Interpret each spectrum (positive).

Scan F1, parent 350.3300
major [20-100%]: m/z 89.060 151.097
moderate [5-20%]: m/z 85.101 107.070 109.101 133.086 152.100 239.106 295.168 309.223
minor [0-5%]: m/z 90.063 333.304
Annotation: Small ions: 109.101 C8H13+, 107.070 C4H11O3+, 89.060 C4H9O2+, 85.101 C6H13+. Formula: undetermined. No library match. Elutes at 11.0 min.

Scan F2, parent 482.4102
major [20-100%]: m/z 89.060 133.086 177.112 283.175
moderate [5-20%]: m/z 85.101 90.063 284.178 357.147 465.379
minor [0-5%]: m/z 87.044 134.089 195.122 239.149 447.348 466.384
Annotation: Small ions: 89.060 C4H9O2+, 85.101 C6H13+. Formula: undetermined. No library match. Elutes at 10.9 min.

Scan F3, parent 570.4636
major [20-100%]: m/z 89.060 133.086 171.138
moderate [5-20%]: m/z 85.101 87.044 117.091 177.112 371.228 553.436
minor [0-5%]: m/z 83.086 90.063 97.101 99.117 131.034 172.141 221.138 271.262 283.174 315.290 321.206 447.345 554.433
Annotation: Small ions: 89.060 C4H9O2+, 87.044 C4H7O2+, 85.101 C6H13+. Formula: undetermined. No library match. Elutes at 11.1 min.

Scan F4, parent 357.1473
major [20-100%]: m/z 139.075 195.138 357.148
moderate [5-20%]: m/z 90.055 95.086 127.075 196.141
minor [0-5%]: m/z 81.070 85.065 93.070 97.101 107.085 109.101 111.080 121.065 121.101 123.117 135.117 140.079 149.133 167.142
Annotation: Small ions: 149.133 C11H17+, 135.117 C10H15+, 123.117 C9H15+, 121.101 C9H13+, 109.101 C8H13+, 97.101 C7H13+, 95.086 C7H11+, 93.070 C7H9+, 90.055 C3H8NO2+, 81.070 C6H9+. Formula candidates: C16H25N2O5S+ (score 0.14, explains 91%). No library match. Elutes at 10.9 min.

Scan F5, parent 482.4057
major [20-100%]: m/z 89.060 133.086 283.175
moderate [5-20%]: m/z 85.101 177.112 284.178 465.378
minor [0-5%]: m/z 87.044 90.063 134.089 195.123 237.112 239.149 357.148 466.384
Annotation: Ion C25H56NO7+, likely [M+NH4]+ of C25H52O7; structure open. Likely class: Organooxygen compounds. Elutes at 11.0 min.
Assigned peaks: m/z 85.101 C6H13+; m/z 195.123 C8H19O5+; m/z 239.149 C10H23O6+; m/z 283.175 C12H27O7+; m/z 465.378 C25H53O7+
Candidates for C25H52O7 [M+NH4]+, with the chance of each: CCCCCCCCCCCCCOCCOCCOCCOCCOCCOCCO: 0.27; CCCCCCCCCCCC(C)OCCOCCOCCOCCOCCOCCO (in silico): 0.08; other: 0.65

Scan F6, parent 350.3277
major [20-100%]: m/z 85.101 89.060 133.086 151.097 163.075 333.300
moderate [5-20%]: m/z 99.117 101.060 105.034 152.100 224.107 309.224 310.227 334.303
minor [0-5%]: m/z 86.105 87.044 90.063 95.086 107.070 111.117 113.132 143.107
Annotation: Tentatively 2-[2-(2-tridecoxyethoxy)ethoxy]ethanol, CCCCCCCCCCCCCOCCOCCOCCO or a related isomer (C19H40O4, [M+NH4]+). Likely class: Organooxygen compounds. Elutes at 10.8 min.
Assigned peaks: m/z 85.101 C6H13+; m/z 87.044 C4H7O2+; m/z 99.117 C7H15+; m/z 101.060 C5H9O2+; m/z 107.070 C4H11O3+; m/z 111.117 C8H15+; m/z 143.107 C8H15O2+; m/z 151.097 C6H15O4+; m/z 333.300 C19H41O4+
Candidates for C19H40O4 [M+NH4]+, with the chance of each: 2-[2-(2-tridecoxyethoxy)ethoxy]ethanol, CCCCCCCCCCCCCOCCOCCOCCO: 0.54; other: 0.46

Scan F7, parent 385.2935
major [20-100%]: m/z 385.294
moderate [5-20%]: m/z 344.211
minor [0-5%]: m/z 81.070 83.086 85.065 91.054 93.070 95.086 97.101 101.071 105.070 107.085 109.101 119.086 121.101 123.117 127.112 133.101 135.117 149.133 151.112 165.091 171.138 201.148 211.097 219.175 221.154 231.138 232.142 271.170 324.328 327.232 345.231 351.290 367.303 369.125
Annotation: Best ion formula, uncertain: C20H42NaO5+. Another ion of the same compound would help confirm this. Elutes at 10.7 min.
Assigned peaks: m/z 81.070 C6H9+; m/z 83.086 C6H11+; m/z 85.065 C5H9O+; m/z 91.054 C7H7+; m/z 93.070 C7H9+; m/z 95.086 C7H11+; m/z 97.101 C7H13+; m/z 105.070 C8H9+; m/z 107.085 C8H11+; m/z 109.101 C8H13+; m/z 119.086 C9H11+; m/z 121.101 C9H13+; m/z 123.117 C9H15+; m/z 127.112 C8H15O+; m/z 133.101 C10H13+; m/z 135.117 C10H15+; m/z 149.133 C11H17+; m/z 151.112 C10H15O+; m/z 171.138 C10H19O2+; m/z 201.148 C11H21O3+; m/z 385.294 C20H42NaO5+ (precursor)

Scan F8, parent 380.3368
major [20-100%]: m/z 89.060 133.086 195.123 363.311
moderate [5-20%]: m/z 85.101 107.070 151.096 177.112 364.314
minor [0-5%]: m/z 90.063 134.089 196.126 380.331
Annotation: [M+NH4]+ of C20H42O5; probably 3,6,9,12-Tetraoxatetracosan-1-ol, CCCCCCCCCCCCOCCOCCOCCOCCO or a near isomer. Likely class: Organooxygen compounds. Elutes at 10.9 min.
Assigned peaks: m/z 85.101 C6H13+; m/z 107.070 C4H11O3+; m/z 151.096 C6H15O4+; m/z 195.123 C8H19O5+; m/z 363.311 C20H43O5+
Candidates for C20H42O5 [M+NH4]+, with the chance of each: 3,6,9,12-Tetraoxatetracosan-1-ol, CCCCCCCCCCCCOCCOCCOCCOCCO: 0.82; 2-[2-[2-[2-(3-methylundecoxy)ethoxy]ethoxy]ethoxy]ethanol, CCCCCCCCC(C)CCOCCOCCOCCOCCO: 0.06; other: 0.12

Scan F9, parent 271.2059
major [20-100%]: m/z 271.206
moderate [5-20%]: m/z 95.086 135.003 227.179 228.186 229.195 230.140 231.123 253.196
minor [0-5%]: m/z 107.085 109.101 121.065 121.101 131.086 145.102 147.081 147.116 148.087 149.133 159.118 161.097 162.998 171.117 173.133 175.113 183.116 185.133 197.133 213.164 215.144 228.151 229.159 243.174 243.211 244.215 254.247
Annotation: Best ion formula, uncertain: C19H27O+. Elutes at 11.1 min.
Assigned peaks: m/z 95.086 C7H11+; m/z 107.085 C8H11+; m/z 109.101 C8H13+; m/z 121.065 C8H9O+; m/z 121.101 C9H13+; m/z 131.086 C10H11+; m/z 145.102 C11H13+; m/z 147.081 C10H11O+; m/z 147.116 C11H15+; m/z 149.133 C11H17+; m/z 159.118 C12H15+; m/z 161.097 C11H13O+; m/z 171.117 C13H15+; m/z 173.133 C13H17+; m/z 175.113 C12H15O+; m/z 183.116 C14H15+; m/z 185.133 C14H17+; m/z 197.133 C15H17+; m/z 213.164 C16H21+; m/z 215.144 C15H19O+; m/z 227.179 C17H23+; m/z 229.159 C16H21O+; m/z 229.195 C17H25+; m/z 243.174 C17H23O+; m/z 243.211 C18H27+; m/z 253.196 C19H25+; m/z 271.206 C19H27O+ (precursor)

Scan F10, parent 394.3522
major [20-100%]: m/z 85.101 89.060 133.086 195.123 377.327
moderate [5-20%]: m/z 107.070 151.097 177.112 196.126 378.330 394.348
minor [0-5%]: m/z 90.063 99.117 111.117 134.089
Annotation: Ion C21H48NO5+, likely [M+NH4]+ of C21H44O5; structure open. Likely class: Organooxygen compounds. This scan alone may not settle the call. Elutes at 10.9 min.
Assigned peaks: m/z 85.101 C6H13+; m/z 107.070 C4H11O3+; m/z 151.097 C6H15O4+; m/z 195.123 C8H19O5+; m/z 377.327 C21H45O5+
Candidates for C21H44O5 [M+NH4]+, with the chance of each: 2-[2-[2-(2-tridecoxyethoxy)ethoxy]ethoxy]ethanol, CCCCCCCCCCCCCOCCOCCOCCOCCO: 0.12; 2-[2-[2-(2-tridecan-7-yloxyethoxy)ethoxy]ethoxy]ethanol, CCCCCCC(CCCCCC)OCCOCCOCCOCCO: 0.06; CCCCCCCCCCCC(C)OCCOCCOCCOCCO (in silico): 0.04; other: 0.78

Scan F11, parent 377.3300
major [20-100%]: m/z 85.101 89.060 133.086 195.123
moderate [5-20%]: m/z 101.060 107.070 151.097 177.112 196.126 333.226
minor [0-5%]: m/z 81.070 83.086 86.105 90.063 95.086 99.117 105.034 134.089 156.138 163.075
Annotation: Small ions: 107.070 C4H11O3+, 89.060 C4H9O2+, 85.101 C6H13+. Formula: undetermined. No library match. Elutes at 10.9 min.

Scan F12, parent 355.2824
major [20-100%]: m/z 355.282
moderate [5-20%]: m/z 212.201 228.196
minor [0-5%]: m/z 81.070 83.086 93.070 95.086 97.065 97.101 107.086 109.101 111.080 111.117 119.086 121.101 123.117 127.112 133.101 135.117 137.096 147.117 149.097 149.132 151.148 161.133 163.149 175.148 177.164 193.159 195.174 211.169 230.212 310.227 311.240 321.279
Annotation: Ion C19H40NaO4+, likely [M+Na]+ of C19H40O4; structure open. Another ion of the same compound would help confirm this. Elutes at 10.9 min.
Assigned peaks: m/z 81.070 C6H9+; m/z 83.086 C6H11+; m/z 93.070 C7H9+; m/z 95.086 C7H11+; m/z 97.065 C6H9O+; m/z 97.101 C7H13+; m/z 107.086 C8H11+; m/z 109.101 C8H13+; m/z 111.080 C7H11O+; m/z 111.117 C8H15+; m/z 119.086 C9H11+; m/z 121.101 C9H13+; m/z 123.117 C9H15+; m/z 127.112 C8H15O+; m/z 133.101 C10H13+; m/z 135.117 C10H15+; m/z 137.096 C9H13O+; m/z 147.117 C11H15+; m/z 149.132 C11H17+; m/z 151.148 C11H19+; m/z 161.133 C12H17+; m/z 163.149 C12H19+; m/z 175.148 C13H19+; m/z 177.164 C13H21+; m/z 193.159 C13H21O+; m/z 195.174 C13H23O+; m/z 355.282 C19H40NaO4+ (precursor)

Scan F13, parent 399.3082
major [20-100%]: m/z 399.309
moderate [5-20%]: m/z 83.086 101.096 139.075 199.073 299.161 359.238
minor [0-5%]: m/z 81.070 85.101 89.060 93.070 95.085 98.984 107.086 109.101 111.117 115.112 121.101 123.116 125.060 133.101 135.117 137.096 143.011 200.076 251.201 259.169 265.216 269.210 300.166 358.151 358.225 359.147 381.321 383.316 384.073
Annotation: Ion formula C21H44NaO5+; adduct and structure open. Another ion of the same compound would help confirm this. Elutes at 11.1 min.

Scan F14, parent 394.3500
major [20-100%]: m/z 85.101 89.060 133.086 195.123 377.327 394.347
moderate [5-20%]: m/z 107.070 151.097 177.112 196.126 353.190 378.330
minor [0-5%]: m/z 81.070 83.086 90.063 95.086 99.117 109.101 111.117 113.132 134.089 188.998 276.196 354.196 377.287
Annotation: Small ions: 107.070 C4H11O3+, 95.086 C7H11+, 89.060 C4H9O2+, 85.101 C6H13+. Formula: undetermined. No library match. Elutes at 10.8 min.

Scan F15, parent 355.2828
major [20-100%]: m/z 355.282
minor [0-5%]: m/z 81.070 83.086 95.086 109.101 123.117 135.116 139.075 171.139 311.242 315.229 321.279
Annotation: Ion C19H40NaO4+, likely [M+Na]+ of C19H40O4; structure open. Likely class: Organooxygen compounds. Another ion of the same compound would help confirm this. Elutes at 10.8 min.
Assigned peaks: m/z 81.070 C6H9+; m/z 83.086 C6H11+; m/z 95.086 C7H11+; m/z 109.101 C8H13+; m/z 123.117 C9H15+; m/z 135.116 C10H15+; m/z 171.139 C10H19O2+; m/z 355.282 C19H40NaO4+ (precursor)

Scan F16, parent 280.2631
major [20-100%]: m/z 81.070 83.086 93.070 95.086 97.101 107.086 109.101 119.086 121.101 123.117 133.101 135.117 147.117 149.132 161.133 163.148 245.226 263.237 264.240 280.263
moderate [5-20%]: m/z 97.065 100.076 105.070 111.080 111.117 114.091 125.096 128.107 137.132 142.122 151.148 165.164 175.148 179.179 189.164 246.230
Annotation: Likely the lipid FA 18:2 amide (C18H33NO, [M+H]+). Elutes at 10.9 min.
Assigned peaks: m/z 81.070 C6H9+; m/z 83.086 C6H11+; m/z 93.070 C7H9+; m/z 95.086 C7H11+; m/z 97.065 C6H9O+; m/z 97.101 C7H13+; m/z 100.076 C5H10NO+; m/z 105.070 C8H9+; m/z 107.086 C8H11+; m/z 109.101 C8H13+; m/z 111.080 C7H11O+; m/z 111.117 C8H15+; m/z 114.091 C6H12NO+; m/z 119.086 C9H11+; m/z 121.101 C9H13+; m/z 123.117 C9H15+; m/z 125.096 C8H13O+; m/z 128.107 C7H14NO+; m/z 133.101 C10H13+; m/z 135.117 C10H15+; m/z 137.132 C10H17+; m/z 142.122 C8H16NO+; m/z 147.117 C11H15+; m/z 149.132 C11H17+; m/z 151.148 C11H19+; m/z 163.148 C12H19+; m/z 165.164 C12H21+; m/z 179.179 C13H23+; m/z 245.226 C18H29+; m/z 263.237 C18H31O+; m/z 280.263 C18H34NO+ (precursor)

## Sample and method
Source given for the study: environmental samples
Instrument: Q Exactive
Preparation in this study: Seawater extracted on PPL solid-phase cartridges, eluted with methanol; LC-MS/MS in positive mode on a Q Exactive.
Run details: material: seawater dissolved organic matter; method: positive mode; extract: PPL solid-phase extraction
Data set: Marine DOM Hawaii K-Bay Survey
Repository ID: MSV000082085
